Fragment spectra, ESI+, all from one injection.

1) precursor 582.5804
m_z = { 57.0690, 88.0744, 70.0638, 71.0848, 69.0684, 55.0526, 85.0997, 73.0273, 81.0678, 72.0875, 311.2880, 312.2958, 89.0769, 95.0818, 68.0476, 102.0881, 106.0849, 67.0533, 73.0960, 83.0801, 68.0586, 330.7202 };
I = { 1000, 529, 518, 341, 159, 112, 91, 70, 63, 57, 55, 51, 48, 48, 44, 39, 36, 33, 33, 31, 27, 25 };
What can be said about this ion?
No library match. Ranked ion formulas (unconfirmed): C37H76NO3+, score 0.77. Top candidate: [M+H]+ of C37H75NO3. If C37H76NO3+: peaks explained: 88.0744 C4H10NO+, 85.0997 C6H13+, 73.0273 C3H5O2+, 71.0848 C5H11+, 70.0638 C4H8N+, 69.0684 C5H9+, 68.0476 C4H6N+, 57.0690 C4H9+, 55.0526 C4H7+. Retention time: 3.2 min.

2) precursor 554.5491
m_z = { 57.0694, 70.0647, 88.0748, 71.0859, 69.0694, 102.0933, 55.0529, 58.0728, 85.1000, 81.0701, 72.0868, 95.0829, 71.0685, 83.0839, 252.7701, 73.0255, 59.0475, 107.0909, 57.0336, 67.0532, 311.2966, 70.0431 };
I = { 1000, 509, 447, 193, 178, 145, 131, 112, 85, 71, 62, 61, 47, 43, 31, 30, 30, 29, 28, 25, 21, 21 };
label = ["C4H9+", "", "", "C5H11+", "C5H9+", "", "C4H7+", "", "C6H13+", "C6H9+", "", "", "", "C6H11+", "", "", "", "", "", "", "", ""]
Which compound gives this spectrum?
Best ion formula, uncertain: C35H72NO3+. Estimated probability 0.88. Retention time: 3.3 min.

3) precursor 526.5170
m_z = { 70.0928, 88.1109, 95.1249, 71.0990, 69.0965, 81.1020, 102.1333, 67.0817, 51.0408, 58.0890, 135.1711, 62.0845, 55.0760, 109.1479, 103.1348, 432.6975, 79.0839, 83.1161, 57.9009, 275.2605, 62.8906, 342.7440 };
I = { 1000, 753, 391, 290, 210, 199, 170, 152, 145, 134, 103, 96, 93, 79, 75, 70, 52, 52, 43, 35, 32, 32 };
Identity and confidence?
Ion formula C33H68NO3+; adduct and structure open. A better scan would help confirm this. Some main peaks are unassigned, so the spectrum may be mixed. Retention time: 3.3 min.

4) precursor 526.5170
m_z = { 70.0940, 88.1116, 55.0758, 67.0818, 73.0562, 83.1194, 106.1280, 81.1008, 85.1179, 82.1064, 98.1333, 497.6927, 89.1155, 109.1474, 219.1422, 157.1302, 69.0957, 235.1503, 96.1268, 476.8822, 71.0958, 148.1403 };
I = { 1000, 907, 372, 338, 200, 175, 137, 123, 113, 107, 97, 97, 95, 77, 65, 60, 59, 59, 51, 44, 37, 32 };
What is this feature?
Best ion formula, uncertain: C33H68NO3+. A better scan would help confirm this. Some main peaks are unassigned, so the spectrum may be mixed. Retention time: 3.4 min.

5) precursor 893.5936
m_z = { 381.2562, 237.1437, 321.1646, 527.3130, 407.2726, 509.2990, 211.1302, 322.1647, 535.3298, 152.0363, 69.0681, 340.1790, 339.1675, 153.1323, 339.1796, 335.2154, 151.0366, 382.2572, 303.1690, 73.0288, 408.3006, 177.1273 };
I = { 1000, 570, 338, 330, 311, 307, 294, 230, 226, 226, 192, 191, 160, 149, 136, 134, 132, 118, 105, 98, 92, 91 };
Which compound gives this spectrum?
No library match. No confident formula. Small ions: 73.0288 C3H5O2+, 69.0681 C5H9+. Retention time: 3.2 min.

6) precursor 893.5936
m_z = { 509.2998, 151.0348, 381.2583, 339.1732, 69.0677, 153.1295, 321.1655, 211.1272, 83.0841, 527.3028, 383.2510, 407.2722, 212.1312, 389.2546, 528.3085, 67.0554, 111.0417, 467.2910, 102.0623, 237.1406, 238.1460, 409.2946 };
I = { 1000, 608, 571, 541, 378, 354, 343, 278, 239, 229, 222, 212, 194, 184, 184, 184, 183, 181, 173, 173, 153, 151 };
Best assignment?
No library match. No confident formula. Small ions: 83.0841 C6H11+, 67.0554 C5H7+. Retention time: 3.2 min.

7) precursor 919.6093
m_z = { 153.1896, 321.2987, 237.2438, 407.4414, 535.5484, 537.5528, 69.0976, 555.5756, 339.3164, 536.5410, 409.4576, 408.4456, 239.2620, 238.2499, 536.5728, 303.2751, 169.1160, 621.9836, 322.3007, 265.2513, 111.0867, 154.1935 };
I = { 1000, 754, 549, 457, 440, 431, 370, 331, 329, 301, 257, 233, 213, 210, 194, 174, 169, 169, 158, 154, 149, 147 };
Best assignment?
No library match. No confident formula. Retention time: 3.3 min.

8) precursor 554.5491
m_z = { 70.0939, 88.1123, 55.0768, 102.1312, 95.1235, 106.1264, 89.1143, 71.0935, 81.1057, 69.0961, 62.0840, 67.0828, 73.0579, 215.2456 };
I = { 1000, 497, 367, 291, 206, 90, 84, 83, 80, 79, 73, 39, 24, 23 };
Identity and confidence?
Best ion formula, uncertain: C35H72NO3+. A better scan would help confirm this. Some main peaks are unassigned, so the spectrum may be mixed. Retention time: 3.3 min.

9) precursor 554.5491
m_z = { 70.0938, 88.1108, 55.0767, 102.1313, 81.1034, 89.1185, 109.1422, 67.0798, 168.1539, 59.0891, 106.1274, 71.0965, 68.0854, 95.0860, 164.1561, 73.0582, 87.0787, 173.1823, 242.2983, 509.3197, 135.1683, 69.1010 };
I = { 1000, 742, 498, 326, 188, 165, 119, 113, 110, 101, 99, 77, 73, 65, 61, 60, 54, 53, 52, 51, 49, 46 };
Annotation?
Best ion formula, uncertain: C35H72NO3+. A better scan would help confirm this. Some main peaks are unassigned, so the spectrum may be mixed. Retention time: 3.3 min.

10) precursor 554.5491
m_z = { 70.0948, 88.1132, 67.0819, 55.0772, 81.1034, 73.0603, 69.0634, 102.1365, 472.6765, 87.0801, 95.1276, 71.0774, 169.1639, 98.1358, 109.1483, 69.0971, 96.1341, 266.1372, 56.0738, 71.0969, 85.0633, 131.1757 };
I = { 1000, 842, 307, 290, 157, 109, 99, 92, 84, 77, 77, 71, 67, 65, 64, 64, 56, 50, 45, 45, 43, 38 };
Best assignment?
Best ion formula, uncertain: C35H72NO3+. A better scan would help confirm this. Some main peaks are unassigned, so the spectrum may be mixed. Retention time: 3.3 min.

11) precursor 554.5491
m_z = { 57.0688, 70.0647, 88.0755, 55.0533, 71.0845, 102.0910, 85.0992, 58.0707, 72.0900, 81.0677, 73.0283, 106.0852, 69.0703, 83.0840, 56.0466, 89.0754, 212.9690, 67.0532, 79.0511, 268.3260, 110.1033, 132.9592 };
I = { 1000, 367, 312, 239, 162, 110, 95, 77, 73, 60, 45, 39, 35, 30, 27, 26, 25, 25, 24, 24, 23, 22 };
label = ["C4H9+", "", "", "C4H7+", "C5H11+", "", "", "", "", "", "C3H5O2+", "", "", "", "", "", "", "", "", "", "", ""]
What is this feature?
Best ion formula, uncertain: C35H72NO3+. Estimated probability 0.88. Retention time: 3.2 min.

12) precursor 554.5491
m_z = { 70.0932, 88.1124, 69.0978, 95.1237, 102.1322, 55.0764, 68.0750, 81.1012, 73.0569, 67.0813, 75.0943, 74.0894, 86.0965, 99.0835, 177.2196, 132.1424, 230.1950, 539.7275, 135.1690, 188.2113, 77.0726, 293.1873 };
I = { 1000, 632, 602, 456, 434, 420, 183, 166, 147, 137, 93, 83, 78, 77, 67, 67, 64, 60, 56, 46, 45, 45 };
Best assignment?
Best ion formula, uncertain: C35H72NO3+. A better scan would help confirm this. Some main peaks are unassigned, so the spectrum may be mixed. Retention time: 3.3 min.

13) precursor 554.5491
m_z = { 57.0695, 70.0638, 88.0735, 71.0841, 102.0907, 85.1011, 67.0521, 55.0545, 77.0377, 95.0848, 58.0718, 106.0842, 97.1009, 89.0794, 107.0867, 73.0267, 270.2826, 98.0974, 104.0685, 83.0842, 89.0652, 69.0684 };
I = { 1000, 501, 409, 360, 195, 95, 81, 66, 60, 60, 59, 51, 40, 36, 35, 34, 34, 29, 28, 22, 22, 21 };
label = ["C4H9+", "", "", "C5H11+", "", "C6H13+", "", "C4H7+", "C6H5+", "C7H11+", "", "", "", "", "", "", "", "", "", "", "", ""]
Which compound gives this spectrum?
Best ion formula, uncertain: C35H72NO3+. Estimated probability 0.88. Retention time: 3.2 min.

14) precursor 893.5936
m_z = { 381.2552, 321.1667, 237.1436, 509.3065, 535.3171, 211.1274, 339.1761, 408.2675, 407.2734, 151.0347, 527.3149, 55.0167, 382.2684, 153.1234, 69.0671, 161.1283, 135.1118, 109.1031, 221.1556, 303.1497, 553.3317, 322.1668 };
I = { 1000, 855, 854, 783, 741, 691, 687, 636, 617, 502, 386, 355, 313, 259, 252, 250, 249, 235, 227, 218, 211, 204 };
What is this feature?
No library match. No confident formula. Small ions: 55.0167 C3H3O+. Retention time: 3.2 min.

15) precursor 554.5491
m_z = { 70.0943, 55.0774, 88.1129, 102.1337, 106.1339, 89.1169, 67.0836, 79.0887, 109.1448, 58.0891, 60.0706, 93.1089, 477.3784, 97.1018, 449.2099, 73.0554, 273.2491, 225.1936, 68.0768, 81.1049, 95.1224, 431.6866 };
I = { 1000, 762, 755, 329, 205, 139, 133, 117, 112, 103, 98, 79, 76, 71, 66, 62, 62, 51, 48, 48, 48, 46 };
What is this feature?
Best ion formula, uncertain: C35H72NO3+. A better scan would help confirm this. Some main peaks are unassigned, so the spectrum may be mixed. Retention time: 3.3 min.

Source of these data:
Sample origin: Antarctic bacteria
MS platform: Agilent QTOF
Sample metadata: medium: IMA
Title: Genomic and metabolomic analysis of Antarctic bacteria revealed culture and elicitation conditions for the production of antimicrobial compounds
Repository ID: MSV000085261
